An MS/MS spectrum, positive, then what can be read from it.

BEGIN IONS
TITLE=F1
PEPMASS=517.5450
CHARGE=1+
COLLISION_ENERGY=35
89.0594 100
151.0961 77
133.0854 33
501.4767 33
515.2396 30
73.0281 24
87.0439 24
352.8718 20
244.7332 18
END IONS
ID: Small ions: 151.0961 C6H15O4+, 89.0594 C4H9O2+, 87.0439 C4H7O2+, 73.0281 C3H5O2+. Commonly read as 89.0594 (polyethylene glycol unit), though other structures fit. Elutes at 557 s.

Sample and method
Organism: Homo sapiens
Acquired on: Obitrap ID-X Tribrid
Clinical group: deceased body donor
Time: 219 days post-mortem
Material: tibial bone
Method: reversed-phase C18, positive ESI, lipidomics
Decomposition stage: Skeletonised
Dataset: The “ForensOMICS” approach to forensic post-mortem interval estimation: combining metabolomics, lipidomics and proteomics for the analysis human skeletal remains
